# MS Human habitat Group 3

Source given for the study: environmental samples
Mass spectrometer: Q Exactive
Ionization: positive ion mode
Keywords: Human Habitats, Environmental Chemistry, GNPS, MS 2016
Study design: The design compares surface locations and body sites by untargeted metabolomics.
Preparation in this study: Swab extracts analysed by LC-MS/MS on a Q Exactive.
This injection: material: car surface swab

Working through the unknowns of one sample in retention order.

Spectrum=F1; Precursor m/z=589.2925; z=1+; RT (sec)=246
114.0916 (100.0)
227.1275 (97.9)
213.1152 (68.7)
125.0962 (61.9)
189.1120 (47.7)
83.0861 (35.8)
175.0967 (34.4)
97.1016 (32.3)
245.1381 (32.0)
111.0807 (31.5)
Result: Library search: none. No formula scored well. Fragments with one fitting formula: 114.0916 C6H12NO+, 111.0807 C7H11O+, 97.1016 C7H13+, 83.0861 C6H11+.

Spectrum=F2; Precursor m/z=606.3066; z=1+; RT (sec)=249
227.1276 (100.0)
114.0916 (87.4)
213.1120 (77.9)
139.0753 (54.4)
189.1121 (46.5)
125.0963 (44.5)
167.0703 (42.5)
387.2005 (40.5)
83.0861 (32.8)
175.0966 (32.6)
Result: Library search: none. Tentative formulas, best first: C35H44NO8+ (score 0.36, explains 96%). Fragments with one fitting formula: 125.0963 C8H13O+, 114.0916 C6H12NO+, 83.0861 C6H11+.

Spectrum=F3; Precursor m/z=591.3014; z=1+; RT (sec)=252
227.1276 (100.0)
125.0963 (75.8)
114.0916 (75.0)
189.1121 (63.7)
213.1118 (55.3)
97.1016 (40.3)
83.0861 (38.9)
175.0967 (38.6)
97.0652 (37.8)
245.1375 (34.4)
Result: Best ion formula, uncertain: C28H47O13+. Estimated probability 0.58.
Peak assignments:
- m/z 83.0861 C6H11+
- m/z 97.0652 C6H9O+
- m/z 97.1016 C7H13+
- m/z 125.0963 C8H13O+
- m/z 175.0967 C8H15O4+
- m/z 189.1121 C9H17O4+
- m/z 213.1118 C11H17O4+
- m/z 227.1276 C12H19O4+

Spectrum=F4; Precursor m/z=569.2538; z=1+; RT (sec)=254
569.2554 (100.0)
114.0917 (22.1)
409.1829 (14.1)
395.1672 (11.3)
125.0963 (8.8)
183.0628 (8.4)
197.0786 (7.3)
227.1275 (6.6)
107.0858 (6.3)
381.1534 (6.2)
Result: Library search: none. Tentative formulas, best first: C32H39N2NaO4P+ (score 0.24, explains 100%). Fragments with one fitting formula: 125.0963 C8H13O+, 114.0917 C6H12NO+, 107.0858 C8H11+.

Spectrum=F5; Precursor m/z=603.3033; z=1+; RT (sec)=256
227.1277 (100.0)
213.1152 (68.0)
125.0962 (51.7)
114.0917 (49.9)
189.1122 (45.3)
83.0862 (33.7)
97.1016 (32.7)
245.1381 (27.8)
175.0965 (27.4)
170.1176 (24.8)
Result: Ion C29H47O13+, likely [M+H]+ of C29H46O13; structure open. Estimated probability 0.85.
Peak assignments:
- m/z 83.0862 C6H11+
- m/z 97.1016 C7H13+
- m/z 125.0962 C8H13O+
- m/z 175.0965 C8H15O4+
- m/z 189.1122 C9H17O4+
- m/z 227.1277 C12H19O4+
- m/z 245.1381 C12H21O5+

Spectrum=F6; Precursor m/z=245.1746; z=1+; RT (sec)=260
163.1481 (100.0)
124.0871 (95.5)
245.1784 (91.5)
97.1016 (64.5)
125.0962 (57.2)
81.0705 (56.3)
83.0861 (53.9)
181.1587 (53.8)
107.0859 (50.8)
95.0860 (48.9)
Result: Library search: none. No formula scored well. Neutral losses: CH2O2 + H2O to 181.1587. Fragments with one fitting formula: 124.0871 C6H10N3+, 97.1016 C7H13+, 95.0860 C7H11+, 83.0861 C6H11+, 81.0705 C6H9+.

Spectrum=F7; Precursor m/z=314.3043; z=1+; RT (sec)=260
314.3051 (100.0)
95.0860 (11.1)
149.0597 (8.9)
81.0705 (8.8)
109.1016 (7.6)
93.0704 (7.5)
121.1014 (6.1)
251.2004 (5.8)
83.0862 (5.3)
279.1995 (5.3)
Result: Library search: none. No formula scored well. Fragments with one fitting formula: 109.1016 C8H13+, 95.0860 C7H11+, 93.0704 C7H9+, 83.0862 C6H11+, 81.0705 C6H9+.

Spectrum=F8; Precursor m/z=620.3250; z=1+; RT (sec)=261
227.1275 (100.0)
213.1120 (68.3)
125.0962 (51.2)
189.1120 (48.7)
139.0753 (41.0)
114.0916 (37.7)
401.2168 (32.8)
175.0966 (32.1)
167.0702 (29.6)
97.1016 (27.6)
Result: Best ion formula, uncertain: C29H50NO13+. Estimated probability 0.66.
Peak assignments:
- m/z 97.1016 C7H13+
- m/z 125.0962 C8H13O+
- m/z 139.0753 C8H11O2+
- m/z 167.0702 C9H11O3+
- m/z 175.0966 C8H15O4+
- m/z 189.1120 C9H17O4+
- m/z 213.1120 C11H17O4+
- m/z 227.1275 C12H19O4+
- m/z 401.2168 C20H33O8+

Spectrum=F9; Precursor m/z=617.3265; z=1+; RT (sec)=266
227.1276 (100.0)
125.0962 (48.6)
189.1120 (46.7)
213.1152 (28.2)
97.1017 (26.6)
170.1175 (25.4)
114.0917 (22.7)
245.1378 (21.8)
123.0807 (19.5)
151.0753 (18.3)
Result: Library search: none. Tentative formulas, best first: C29H49N2O12+ (score 0.09, explains 96%). Fragments with one fitting formula: 125.0962 C8H13O+, 123.0807 C8H11O+, 114.0917 C6H12NO+, 97.1017 C7H13+.

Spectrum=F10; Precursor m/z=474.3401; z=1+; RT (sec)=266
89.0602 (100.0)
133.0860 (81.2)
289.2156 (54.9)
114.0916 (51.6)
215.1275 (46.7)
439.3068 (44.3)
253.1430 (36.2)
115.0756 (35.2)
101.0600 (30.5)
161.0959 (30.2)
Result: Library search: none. Tentative formulas, best first: C25H48NO7+ (score 0.15, explains 90%); C23H49NNaO7+ (score 0.09, explains 88%). Fragments with one fitting formula: 115.0756 C6H11O2+, 114.0916 C6H12NO+, 101.0600 C5H9O2+, 89.0602 C4H9O2+. Commonly read as 89.0602 (polyethylene glycol unit), though other structures fit.

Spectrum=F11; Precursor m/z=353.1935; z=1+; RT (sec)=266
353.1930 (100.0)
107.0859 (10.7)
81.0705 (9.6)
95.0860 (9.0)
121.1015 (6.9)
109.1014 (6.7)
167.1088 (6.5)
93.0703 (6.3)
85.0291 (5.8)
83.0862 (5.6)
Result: Ion C17H30NaO6+, likely [M+Na]+ of C17H30O6; structure open. Another ion of the same compound would help confirm this. Estimated probability 0.80.
Peak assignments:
- m/z 81.0705 C6H9+
- m/z 83.0862 C6H11+
- m/z 85.0291 C4H5O2+
- m/z 93.0703 C7H9+
- m/z 95.0860 C7H11+
- m/z 107.0859 C8H11+
- m/z 109.1014 C8H13+
- m/z 121.1015 C9H13+
- m/z 353.1930 precursor

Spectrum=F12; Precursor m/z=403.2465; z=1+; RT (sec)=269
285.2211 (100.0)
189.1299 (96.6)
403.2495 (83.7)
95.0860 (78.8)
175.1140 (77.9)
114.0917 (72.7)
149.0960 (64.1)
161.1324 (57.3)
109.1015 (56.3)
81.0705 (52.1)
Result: Ion C24H35O5+, likely [M+H]+ of C24H34O5; structure open. Estimated probability 0.76.
Peak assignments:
- m/z 81.0705 C6H9+
- m/z 95.0860 C7H11+
- m/z 109.1015 C8H13+
- m/z 149.0960 C10H13O+
- m/z 161.1324 C12H17+
- m/z 285.2211 C20H29O+ (loss of C4H6O4)
- m/z 403.2495 precursor

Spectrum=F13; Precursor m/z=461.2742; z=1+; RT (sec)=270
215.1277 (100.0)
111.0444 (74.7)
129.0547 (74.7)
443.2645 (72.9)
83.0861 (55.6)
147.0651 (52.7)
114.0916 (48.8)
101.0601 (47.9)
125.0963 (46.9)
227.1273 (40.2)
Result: Ion C23H41O9+, likely [M+H]+ of C23H40O9; structure open. Estimated probability 0.77.
Peak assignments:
- m/z 83.0861 C6H11+
- m/z 101.0601 C5H9O2+
- m/z 111.0444 C6H7O2+
- m/z 125.0963 C8H13O+
- m/z 129.0547 C6H9O3+
- m/z 147.0651 C6H11O4+
- m/z 215.1277 C11H19O4+
- m/z 227.1273 C12H19O4+
- m/z 443.2645 C23H39O8+ (loss of H2O)

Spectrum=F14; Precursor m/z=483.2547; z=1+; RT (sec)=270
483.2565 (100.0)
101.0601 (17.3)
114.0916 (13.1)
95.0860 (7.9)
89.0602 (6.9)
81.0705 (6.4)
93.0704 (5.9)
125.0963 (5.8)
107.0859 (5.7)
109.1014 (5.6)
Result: Best ion formula, uncertain: C23H40NaO9+. Another ion of the same compound would help confirm this. Estimated probability 0.61.
Peak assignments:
- m/z 81.0705 C6H9+
- m/z 89.0602 C4H9O2+
- m/z 93.0704 C7H9+
- m/z 95.0860 C7H11+
- m/z 101.0601 C5H9O2+
- m/z 107.0859 C8H11+
- m/z 109.1014 C8H13+
- m/z 125.0963 C8H13O+
- m/z 483.2565 precursor

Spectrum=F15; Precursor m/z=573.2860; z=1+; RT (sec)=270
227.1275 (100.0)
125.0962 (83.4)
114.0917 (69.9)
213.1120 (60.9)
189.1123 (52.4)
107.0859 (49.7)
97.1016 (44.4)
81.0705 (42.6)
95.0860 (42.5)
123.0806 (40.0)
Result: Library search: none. No formula scored well. Fragments with one fitting formula: 125.0962 C8H13O+, 123.0806 C8H11O+, 114.0917 C6H12NO+, 107.0859 C8H11+, 97.1016 C7H13+, 95.0860 C7H11+, 81.0705 C6H9+.

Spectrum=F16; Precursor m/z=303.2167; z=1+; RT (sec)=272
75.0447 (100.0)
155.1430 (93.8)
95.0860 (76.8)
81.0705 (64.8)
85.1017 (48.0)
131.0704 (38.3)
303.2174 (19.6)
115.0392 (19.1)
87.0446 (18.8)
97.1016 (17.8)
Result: Best ion formula, uncertain: C16H31O5+. Estimated probability 0.63.
Peak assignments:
- m/z 75.0447 C3H7O2+
- m/z 81.0705 C6H9+
- m/z 85.1017 C6H13+
- m/z 87.0446 C4H7O2+
- m/z 95.0860 C7H11+
- m/z 97.1016 C7H13+
- m/z 115.0392 C5H7O3+ (loss of C11H24O2)
- m/z 131.0704 C6H11O3+ (loss of C10H20O2)
- m/z 155.1430 C10H19O+ (loss of C6H12O4)
- m/z 303.2174 precursor

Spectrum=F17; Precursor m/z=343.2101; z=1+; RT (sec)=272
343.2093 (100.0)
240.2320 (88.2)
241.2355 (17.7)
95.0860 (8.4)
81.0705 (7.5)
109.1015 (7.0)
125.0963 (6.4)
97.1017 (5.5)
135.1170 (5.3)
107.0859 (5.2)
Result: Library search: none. No formula scored well. Fragments with one fitting formula: 135.1170 C10H15+, 125.0963 C8H13O+, 109.1015 C8H13+, 107.0859 C8H11+, 97.1017 C7H13+, 95.0860 C7H11+, 81.0705 C6H9+.

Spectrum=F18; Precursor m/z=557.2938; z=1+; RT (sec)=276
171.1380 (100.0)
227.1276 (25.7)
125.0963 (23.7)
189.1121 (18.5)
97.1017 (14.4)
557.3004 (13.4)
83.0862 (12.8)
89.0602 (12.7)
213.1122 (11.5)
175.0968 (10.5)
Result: Best ion formula, uncertain: C28H45O11+. Another ion of the same compound would help confirm this. Estimated probability 0.78.
Peak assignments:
- m/z 83.0862 C6H11+
- m/z 89.0602 C4H9O2+
- m/z 97.1017 C7H13+
- m/z 125.0963 C8H13O+
- m/z 171.1380 C10H19O2+
- m/z 175.0968 C8H15O4+
- m/z 189.1121 C9H17O4+
- m/z 213.1122 C11H17O4+
- m/z 227.1276 C12H19O4+
- m/z 557.3004 precursor

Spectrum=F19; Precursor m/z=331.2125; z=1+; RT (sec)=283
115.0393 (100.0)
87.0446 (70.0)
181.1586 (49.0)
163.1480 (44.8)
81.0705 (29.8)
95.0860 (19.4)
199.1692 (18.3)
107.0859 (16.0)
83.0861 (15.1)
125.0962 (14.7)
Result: Ion C17H31O6+, likely [M+H]+ of C17H30O6; structure open. This scan alone may not settle the call. Estimated probability 0.71.
Peak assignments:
- m/z 81.0705 C6H9+
- m/z 83.0861 C6H11+
- m/z 87.0446 C4H7O2+
- m/z 95.0860 C7H11+
- m/z 107.0859 C8H11+
- m/z 115.0393 C5H7O3+
- m/z 125.0962 C8H13O+
- m/z 163.1480 C12H19+ (loss of C5H12O6)
- m/z 181.1586 C12H21O+ (loss of C5H10O5)
- m/z 199.1692 C12H23O2+ (loss of C5H8O4)

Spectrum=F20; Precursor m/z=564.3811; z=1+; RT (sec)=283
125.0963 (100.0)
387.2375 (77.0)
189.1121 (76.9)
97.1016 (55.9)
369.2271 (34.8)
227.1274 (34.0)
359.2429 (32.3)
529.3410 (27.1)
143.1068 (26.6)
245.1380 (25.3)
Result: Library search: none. No formula scored well. Fragments with one fitting formula: 125.0963 C8H13O+, 97.1016 C7H13+.

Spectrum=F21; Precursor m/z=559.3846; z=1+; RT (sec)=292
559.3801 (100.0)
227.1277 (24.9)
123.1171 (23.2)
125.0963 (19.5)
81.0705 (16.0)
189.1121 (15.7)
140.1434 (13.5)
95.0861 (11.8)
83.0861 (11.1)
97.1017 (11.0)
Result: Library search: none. No formula scored well. Fragments with one fitting formula: 140.1434 C9H18N+, 125.0963 C8H13O+, 123.1171 C9H15+, 97.1017 C7H13+, 95.0861 C7H11+, 83.0861 C6H11+, 81.0705 C6H9+.

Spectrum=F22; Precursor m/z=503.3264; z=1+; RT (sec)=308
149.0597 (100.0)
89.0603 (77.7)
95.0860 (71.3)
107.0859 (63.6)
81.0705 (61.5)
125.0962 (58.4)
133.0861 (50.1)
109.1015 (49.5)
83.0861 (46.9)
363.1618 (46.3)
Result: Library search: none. No formula scored well. Fragments with one fitting formula: 125.0962 C8H13O+, 109.1015 C8H13+, 107.0859 C8H11+, 95.0860 C7H11+, 89.0603 C4H9O2+, 83.0861 C6H11+, 81.0705 C6H9+. Commonly read as 89.0603 (polyethylene glycol unit), though other structures fit.

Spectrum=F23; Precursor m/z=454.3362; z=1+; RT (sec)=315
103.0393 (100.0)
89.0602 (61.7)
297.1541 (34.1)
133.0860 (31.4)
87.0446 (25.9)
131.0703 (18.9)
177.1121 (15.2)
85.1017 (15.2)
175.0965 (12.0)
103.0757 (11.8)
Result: [M+NH4]+ of C22H44O8; a weak lead is CCCCCCCCCCOCCOCCOCCOCCOCCOCC(=O)O or something close to it. Likely class: Carboxylic acids and derivatives. Estimated probability 0.53.
Candidates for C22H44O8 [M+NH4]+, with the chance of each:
- CCCCCCCCCCOCCOCCOCCOCCOCCOCC(=O)O 0.53
- not listed 0.47
Peak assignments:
- m/z 85.1017 C6H13+
- m/z 87.0446 C4H7O2+
- m/z 89.0602 C4H9O2+
- m/z 103.0393 C4H7O3+
- m/z 103.0757 C5H11O2+
- m/z 131.0703 C6H11O3+
- m/z 175.0965 C8H15O4+
- m/z 177.1121 C8H17O4+
- m/z 297.1541 C12H25O8+ (loss of C10H23N)

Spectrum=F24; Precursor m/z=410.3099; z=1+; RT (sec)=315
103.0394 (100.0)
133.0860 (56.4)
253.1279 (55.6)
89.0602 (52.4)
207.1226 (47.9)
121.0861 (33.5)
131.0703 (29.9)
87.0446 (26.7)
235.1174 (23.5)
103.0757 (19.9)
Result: [M+NH4]+ of C20H40O7; a weak lead is 2-[2-[2-[2-(2-decoxyethoxy)ethoxy]ethoxy]ethoxy]acetic acid, CCCCCCCCCCOCCOCCOCCOCCOCC(=O)O or something close to it. Likely class: Carboxylic acids and derivatives. Estimated probability 0.60.
Candidates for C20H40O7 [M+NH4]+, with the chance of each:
- 2-[2-[2-[2-(2-decoxyethoxy)ethoxy]ethoxy]ethoxy]acetic acid, CCCCCCCCCCOCCOCCOCCOCCOCC(=O)O 0.60
- not listed 0.40
Peak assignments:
- m/z 87.0446 C4H7O2+
- m/z 89.0602 C4H9O2+
- m/z 103.0394 C4H7O3+
- m/z 103.0757 C5H11O2+
- m/z 121.0861 C5H13O3+
- m/z 131.0703 C6H11O3+
- m/z 207.1226 C9H19O5+
- m/z 253.1279 C10H21O7+ (loss of C10H23N)

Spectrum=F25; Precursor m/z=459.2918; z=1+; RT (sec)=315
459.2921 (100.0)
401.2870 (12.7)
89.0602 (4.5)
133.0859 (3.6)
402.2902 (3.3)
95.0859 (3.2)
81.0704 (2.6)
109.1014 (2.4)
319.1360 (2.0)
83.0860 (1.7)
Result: Ion C22H44NaO8+, likely [M+Na]+ of C22H44O8; structure open. Another ion of the same compound would help confirm this. Estimated probability 0.85.
Peak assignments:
- m/z 81.0704 C6H9+
- m/z 83.0860 C6H11+
- m/z 89.0602 C4H9O2+
- m/z 95.0859 C7H11+
- m/z 109.1014 C8H13+
- m/z 319.1360 C12H24NaO8+ (loss of C10H20)
- m/z 401.2870 C20H42NaO6+ (loss of C2H2O2)
- m/z 459.2921 precursor

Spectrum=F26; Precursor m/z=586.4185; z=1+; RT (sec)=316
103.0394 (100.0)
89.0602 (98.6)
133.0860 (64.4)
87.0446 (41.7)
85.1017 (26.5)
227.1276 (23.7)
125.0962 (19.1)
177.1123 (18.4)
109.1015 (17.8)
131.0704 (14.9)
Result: [M+NH4]+ of C28H56O11; a weak lead is CCCCCCCCCCOCCOCCOCCOCCOCCOCCOCCOCCOCC(=O)O or something close to it. Estimated probability 0.56.
Candidates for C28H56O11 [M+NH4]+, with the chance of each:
- CCCCCCCCCCOCCOCCOCCOCCOCCOCCOCCOCCOCC(=O)O 0.56
- not listed 0.44
Peak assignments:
- m/z 85.1017 C6H13+
- m/z 87.0446 C4H7O2+
- m/z 89.0602 C4H9O2+
- m/z 103.0394 C4H7O3+
- m/z 109.1015 C8H13+
- m/z 125.0962 C8H13O+
- m/z 131.0704 C6H11O3+
- m/z 177.1123 C8H17O4+
- m/z 227.1276 C12H19O4+

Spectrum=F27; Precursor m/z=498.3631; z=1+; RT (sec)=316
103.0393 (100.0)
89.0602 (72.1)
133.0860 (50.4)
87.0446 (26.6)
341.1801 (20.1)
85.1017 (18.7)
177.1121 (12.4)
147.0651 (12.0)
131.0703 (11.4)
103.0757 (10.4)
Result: [M+NH4]+ of C24H48O9; a weak lead is CCCCCCCCCCOCCOCCOCCOCCOCCOCCOCC(=O)O or something close to it. Estimated probability 0.63.
Candidates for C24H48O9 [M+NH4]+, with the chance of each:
- CCCCCCCCCCOCCOCCOCCOCCOCCOCCOCC(=O)O 0.63
- not listed 0.37
Peak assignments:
- m/z 85.1017 C6H13+
- m/z 87.0446 C4H7O2+
- m/z 89.0602 C4H9O2+
- m/z 103.0393 C4H7O3+
- m/z 103.0757 C5H11O2+
- m/z 131.0703 C6H11O3+
- m/z 147.0651 C6H11O4+
- m/z 177.1121 C8H17O4+
- m/z 341.1801 C14H29O9+ (loss of C10H23N)

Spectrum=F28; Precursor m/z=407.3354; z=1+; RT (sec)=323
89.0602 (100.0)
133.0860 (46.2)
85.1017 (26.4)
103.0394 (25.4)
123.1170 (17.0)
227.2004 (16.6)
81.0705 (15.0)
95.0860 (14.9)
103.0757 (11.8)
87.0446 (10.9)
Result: [M+H]+ of C22H46O6; a weak lead is Laureth-5, CCCCCCCCCCCCOCCOCCOCCOCCOCCO or something close to it. Estimated probability 0.55.
Candidates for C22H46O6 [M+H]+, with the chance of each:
- Laureth-5, CCCCCCCCCCCCOCCOCCOCCOCCOCCO 0.29
- not listed 0.71
Peak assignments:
- m/z 81.0705 C6H9+
- m/z 85.1017 C6H13+
- m/z 87.0446 C4H7O2+
- m/z 95.0860 C7H11+
- m/z 103.0394 C4H7O3+
- m/z 103.0757 C5H11O2+
- m/z 123.1170 C9H15+

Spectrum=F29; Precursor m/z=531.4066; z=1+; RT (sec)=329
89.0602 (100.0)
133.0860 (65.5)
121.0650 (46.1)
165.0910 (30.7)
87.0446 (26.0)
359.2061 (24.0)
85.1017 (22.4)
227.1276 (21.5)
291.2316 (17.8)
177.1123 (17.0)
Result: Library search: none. No formula scored well. Fragments with one fitting formula: 121.0650 C8H9O+, 89.0602 C4H9O2+, 87.0446 C4H7O2+, 85.1017 C6H13+. Commonly read as 89.0602 (polyethylene glycol unit), though other structures fit.

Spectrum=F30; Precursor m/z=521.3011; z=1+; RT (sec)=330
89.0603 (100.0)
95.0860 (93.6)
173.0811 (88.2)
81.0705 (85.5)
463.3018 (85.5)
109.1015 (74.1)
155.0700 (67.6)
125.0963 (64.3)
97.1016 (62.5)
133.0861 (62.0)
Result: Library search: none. Tentative formulas, best first: C29H46O6P+ (score 0.36, explains 94%). Fragments with one fitting formula: 125.0963 C8H13O+, 109.1015 C8H13+, 97.1016 C7H13+, 95.0860 C7H11+, 89.0603 C4H9O2+, 81.0705 C6H9+. Commonly read as 89.0603 (polyethylene glycol unit), though other structures fit.

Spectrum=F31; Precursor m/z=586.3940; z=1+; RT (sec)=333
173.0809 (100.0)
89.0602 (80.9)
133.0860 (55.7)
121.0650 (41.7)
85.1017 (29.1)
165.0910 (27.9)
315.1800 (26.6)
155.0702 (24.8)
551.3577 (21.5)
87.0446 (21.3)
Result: Best ion formula, uncertain: C31H56NO9+. Another ion of the same compound would help confirm this. Estimated probability 0.69.
Peak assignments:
- m/z 85.1017 C6H13+
- m/z 87.0446 C4H7O2+
- m/z 121.0650 C8H9O+
- m/z 155.0702 C8H11O3+
- m/z 165.0910 C10H13O2+
- m/z 173.0809 C8H13O4+
- m/z 315.1800 C16H27O6+
- m/z 551.3577 C31H51O8+ (loss of H2O + NH3)

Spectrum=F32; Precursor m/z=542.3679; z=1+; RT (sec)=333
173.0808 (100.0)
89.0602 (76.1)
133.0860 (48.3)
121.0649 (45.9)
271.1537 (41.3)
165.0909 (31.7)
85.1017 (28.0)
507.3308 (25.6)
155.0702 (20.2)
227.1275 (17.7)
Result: Best ion formula, uncertain: C29H52NO8+. Another ion of the same compound would help confirm this. Estimated probability 0.57.
Peak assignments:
- m/z 85.1017 C6H13+
- m/z 121.0649 C8H9O+
- m/z 155.0702 C8H11O3+
- m/z 165.0909 C10H13O2+
- m/z 173.0808 C8H13O4+
- m/z 227.1275 C12H19O4+
- m/z 271.1537 C14H23O5+
- m/z 507.3308 C29H47O7+ (loss of H2O + NH3)

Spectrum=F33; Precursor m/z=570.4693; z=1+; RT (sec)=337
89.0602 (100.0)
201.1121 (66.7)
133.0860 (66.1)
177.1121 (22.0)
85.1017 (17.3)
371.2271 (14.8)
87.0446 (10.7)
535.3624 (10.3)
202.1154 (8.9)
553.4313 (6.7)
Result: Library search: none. No formula scored well. Fragments with one fitting formula: 89.0602 C4H9O2+, 87.0446 C4H7O2+, 85.1017 C6H13+. Commonly read as 89.0602 (polyethylene glycol unit), though other structures fit.

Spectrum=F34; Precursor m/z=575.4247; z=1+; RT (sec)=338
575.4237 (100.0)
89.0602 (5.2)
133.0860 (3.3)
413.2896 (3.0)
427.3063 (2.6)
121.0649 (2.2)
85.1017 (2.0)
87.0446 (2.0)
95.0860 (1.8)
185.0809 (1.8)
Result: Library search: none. No formula scored well. Fragments with one fitting formula: 95.0860 C7H11+, 89.0602 C4H9O2+, 87.0446 C4H7O2+, 85.1017 C6H13+. Commonly read as 89.0602 (polyethylene glycol unit), though other structures fit.
